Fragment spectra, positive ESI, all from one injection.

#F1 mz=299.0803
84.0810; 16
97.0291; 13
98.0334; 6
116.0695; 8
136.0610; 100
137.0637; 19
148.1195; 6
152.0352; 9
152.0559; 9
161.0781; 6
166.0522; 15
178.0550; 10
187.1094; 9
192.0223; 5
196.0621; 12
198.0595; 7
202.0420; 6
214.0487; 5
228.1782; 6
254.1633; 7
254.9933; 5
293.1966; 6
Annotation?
Small ions: 116.0695 C5H10NO2+, 97.0291 C5H5O2+, 84.0810 C5H10N+. No formula scored well. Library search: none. Elutes at 2.6 min.

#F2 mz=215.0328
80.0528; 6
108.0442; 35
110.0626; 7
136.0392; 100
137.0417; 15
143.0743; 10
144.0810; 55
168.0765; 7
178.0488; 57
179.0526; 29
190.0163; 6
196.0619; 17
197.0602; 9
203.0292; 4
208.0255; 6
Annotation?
Probably not a sample metabolite as such: calcium adduct ion, CaC6H11N2O4+. Elutes at 3.0 min.

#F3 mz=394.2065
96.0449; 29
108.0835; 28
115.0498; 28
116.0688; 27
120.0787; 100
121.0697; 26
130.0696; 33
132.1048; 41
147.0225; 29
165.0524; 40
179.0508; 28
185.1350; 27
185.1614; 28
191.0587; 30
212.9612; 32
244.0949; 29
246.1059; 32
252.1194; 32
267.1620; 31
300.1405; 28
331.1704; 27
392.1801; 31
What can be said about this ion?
Small ions: 96.0449 C5H6NO+. No formula scored well. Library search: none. Elutes at 3.1 min.

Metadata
Listed for the study as a whole: Homo sapiens, Bacteria
Mass spectrometer: Orbitrap Fusion
Preparation in this study: Fecal samples; TMT MS3 quantitative proteomics on Orbitrap Fusion; metabolomics by LC-MS/MS on Bruker Maxis qTOF.
Study design: Fecal samples from patients with ulcerative colitis of varying endoscopic severity were profiled by metabolomics and TMT metaproteomics. The design compares severity groups (UC 1 to 5) based on clinical endoscopic scores.
Data set: UC Severity Multiomics MSV000082094
